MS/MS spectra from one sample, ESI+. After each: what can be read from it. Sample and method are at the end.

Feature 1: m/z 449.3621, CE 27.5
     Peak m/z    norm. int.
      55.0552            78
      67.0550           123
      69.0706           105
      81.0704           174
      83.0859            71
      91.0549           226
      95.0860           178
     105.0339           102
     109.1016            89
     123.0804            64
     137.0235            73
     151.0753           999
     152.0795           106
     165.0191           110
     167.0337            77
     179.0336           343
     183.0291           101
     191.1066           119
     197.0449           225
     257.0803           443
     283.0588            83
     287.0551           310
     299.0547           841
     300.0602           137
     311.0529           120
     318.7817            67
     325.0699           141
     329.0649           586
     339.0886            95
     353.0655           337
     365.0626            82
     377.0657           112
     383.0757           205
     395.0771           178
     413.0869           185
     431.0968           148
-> Composition C28H49O4+; not identified further. Much of the strong signal is not assigned to this ion.

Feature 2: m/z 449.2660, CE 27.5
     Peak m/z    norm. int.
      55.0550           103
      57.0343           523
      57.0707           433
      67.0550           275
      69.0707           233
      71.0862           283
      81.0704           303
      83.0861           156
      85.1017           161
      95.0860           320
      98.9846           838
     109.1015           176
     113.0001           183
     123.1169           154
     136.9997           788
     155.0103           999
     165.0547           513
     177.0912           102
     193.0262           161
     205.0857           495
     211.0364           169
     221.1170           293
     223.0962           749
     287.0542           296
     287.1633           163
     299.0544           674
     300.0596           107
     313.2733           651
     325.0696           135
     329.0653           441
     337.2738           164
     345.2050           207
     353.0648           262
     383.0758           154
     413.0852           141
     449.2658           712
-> By mass alone: 123.1169 C9H15+, 109.1015 C8H13+, 95.0860 C7H11+, 85.1017 C6H13+, 83.0861 C6H11+, 81.0704 C6H9+. No confident formula. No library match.

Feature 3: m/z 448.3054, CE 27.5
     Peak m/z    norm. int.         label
      57.0707            91       C4H9+
      70.0658           179      C4H8N+
      71.0861            34
      88.0762           222    C4H10NO+
     102.0917           165    C5H12NO+
     119.0491            21
     132.0206            86
     136.0154            72
     147.0439           297     C9H7O2+
     149.0236            22
     175.0389           526    C10H7O3+
     176.0455            25
     180.0416           107    C9H8O4+•
     191.0699            35
     219.0651           908   C12H11O4+
     220.0692            29
     256.2634           598   C16H34NO+
     287.0545            20
     359.1725            22
     448.3055           999 C26H42NO5+ (precursor)
-> Ion formula probably C26H42NO5+.

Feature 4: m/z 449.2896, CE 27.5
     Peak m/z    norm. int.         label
      69.0706           172       C5H9+
      81.0705            80       C6H9+
      83.0133            37
      93.0704            96       C7H9+
      95.0858            37
     107.0859           100      C8H11+
     109.1014            41      C8H13+
     121.0648            33
     123.1170           224      C9H15+
     135.0803            44     C9H11O+
     135.1172           145     C10H15+
     137.0596            40     C8H9O2+
     149.0963            37
     153.0546            60     C8H9O3+
     159.0804            58    C11H11O+
     162.0669            53
     163.0752            73   C10H11O2+
     165.0547           722     C9H9O3+
     177.0909           139   C11H13O2+
     187.0754            39
     205.0859           658   C12H13O3+
     211.0962            33
     221.1172           312   C13H17O3+
     223.0964           999   C12H15O4+
     247.1327            37
     287.0545            76
     287.1640           400   C18H23O3+
     291.1591            76   C17H23O4+
     299.0551           158
     305.1743            71
     325.0702            40
     329.0662            91
     343.2263            77
     345.2058           405   C21H29O4+
     353.0647            49
     357.2047            54
-> Likely formula C26H40O6 ([M+H]+, ion C26H41O6+).

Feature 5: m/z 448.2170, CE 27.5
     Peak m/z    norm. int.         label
      57.0343            91      C3H5O+
      69.0343            44      C4H5O+
      71.0499           681      C4H7O+
      73.0291            22
      75.0447            60     C3H7O2+
      83.0497            82      C5H7O+
      85.0290           999     C4H5O2+
      87.0446            21
      97.0286            34
      99.0446            27
     109.0285            23
     111.0443            44     C6H7O2+
     121.0286            51     C7H5O2+
     127.0390            55     C6H7O3+
     129.0546           397     C6H9O3+
     137.0236            22
     145.0494            62     C6H9O4+
     147.0651           219    C6H11O4+
     164.0919            50   C6H14NO4+
     165.0187            30
     283.0597            23
     287.0546           218
     299.0546           232
     311.0546            21
     325.0698            50
     329.0651           185
     339.0860            32
     345.0608            22
     353.0653           102
     365.0660            29
     377.0674            25
     383.0761            53
     395.0762            62
     413.0865            80
     431.0964            20
-> [M+NH4]+ of C20H30O10; a weak lead is CC1OC(OC2C(O)C(CO)OC(OCCc3ccccc3)C2O)C(O)C(O)C1O or something close to it. Likely class: Organooxygen compounds.
Chance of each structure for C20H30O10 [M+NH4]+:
- 2-Phenylethyl D-rutinoside, CC1OC(OCC2OC(OCCc3ccccc3)C(O)C(O)C2O)C(O)C(O)C1O (30%)
- CC1OC(OC2C(O)C(CO)OC(OCCc3ccccc3)C2O)C(O)C(O)C1O (5%)
- CC1OC(OC2C(OCCc3ccccc3)OC(CO)C(O)C2O)C(O)C(O)C1O (4%)
- something else (61%)

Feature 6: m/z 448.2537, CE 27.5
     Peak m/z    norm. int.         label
      67.0547           151       C5H7+
      69.0340           154      C4H5O+
      70.0658           386
      81.0704           133       C6H9+
      86.0969           172
      91.0546           139       C7H7+
      93.0704           235       C7H9+
      95.0859           292      C7H11+
     105.0701           234       C8H9+
     107.0856           359      C8H11+
     109.1015           232      C8H13+
     119.0855           131      C9H11+
     120.0810           133
     121.1010           168      C9H13+
     125.0963           158     C8H13O+
     131.0854           164     C10H11+
     133.1011           731     C10H13+
     135.0802           125     C9H11O+
     137.0595           162     C8H9O2+
     139.0754           157    C8H11O2+
     145.1010           231     C11H13+
     153.0910           252    C9H13O2+
     159.0798           144    C11H11O+
     173.0959           177    C12H13O+
     181.0859           196   C10H13O3+
     187.1480           329     C14H19+
     191.1066           142   C12H15O2+
     215.1428           440    C15H19O+
     233.1533           999   C15H21O2+
     287.0551           166
     299.0544           514
     329.0648           258
     344.0850           129
     412.1093           236
     413.0860           190
     431.0944           150
-> Ion formula probably C21H38NO9+.

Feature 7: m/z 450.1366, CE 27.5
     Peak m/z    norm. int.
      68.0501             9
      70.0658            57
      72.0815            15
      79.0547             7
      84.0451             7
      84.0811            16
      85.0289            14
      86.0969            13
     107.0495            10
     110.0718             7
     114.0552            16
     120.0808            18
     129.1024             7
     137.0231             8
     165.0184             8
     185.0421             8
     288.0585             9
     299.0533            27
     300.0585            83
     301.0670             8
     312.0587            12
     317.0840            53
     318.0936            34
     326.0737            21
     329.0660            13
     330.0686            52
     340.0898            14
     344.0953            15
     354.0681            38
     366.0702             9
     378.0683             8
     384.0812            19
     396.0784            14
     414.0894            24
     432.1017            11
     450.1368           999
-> By mass alone: 129.1024 C6H13N2O+, 120.0808 C8H10N+, 114.0552 C5H8NO2+, 110.0718 C5H8N3+, 107.0495 C7H7O+, 86.0969 C5H12N+, 85.0289 C4H5O2+, 84.0811 C5H10N+, 79.0547 C6H7+, 68.0501 C4H6N+. Possible markers: 120.0808 (phenylalanine immonium), 86.0969 (leucine or isoleucine immonium), 84.0811 (lysine or pipecolate immonium). No confident formula. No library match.

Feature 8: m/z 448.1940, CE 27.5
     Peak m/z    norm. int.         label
      56.0502            30
      60.0563            24
      70.0659            64      C4H8N+
      72.0813            43     C4H10N+
      84.0813            36     C5H10N+
      85.0288            35     C4H5O2+
      86.0968            33
     105.0335            35      C7H5O+
     106.0654           212      C7H8N+
     111.0555            57    C5H7N2O+
     118.0652            74      C8H8N+
     120.0445           140     C7H6NO+
     126.0661           105    C5H8N3O+
     129.1021            25
     130.0652            26
     132.0443           228     C8H6NO+
     134.0599            98     C8H8NO+
     137.0467            24
     151.0611            95
     168.0879            28
     202.0972           143  C11H12N3O+
     216.1129            48  C12H14N3O+
     230.0925           123 C12H12N3O2+
     232.1095            42
     242.0928            37 C13H12N3O2+
     257.1035            48
     259.1187           851
     268.1180            28
     277.1286            26
     284.1132            41  C13H18NO6+
     299.0551            45
     301.1406            97
     302.1244           395
     319.1508            26
     406.1713           143
     448.1935           999 C19H26N7O6+ (precursor)
-> [M+H]+ of C19H25N7O6; best candidate, uncertain: NC1=NC2NCC(CNc3ccc(C(=O)NC(CCC(=O)O)C(=O)O)cc3)NC2C(=O)N1. Likely class: Carboxylic acids and derivatives.
Chance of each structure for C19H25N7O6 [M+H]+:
- NC1=NC2NCC(CNc3ccc(C(=O)NC(CCC(=O)O)C(=O)O)cc3)NC2C(=O)N1 (56%)
- something else (44%)

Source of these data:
Organism listed for the study: Passiflora edulis
Acquired on: Q Exactive
Data set: Reference metabolome of Passiflora edulis, several tissues, redundant spectra removed
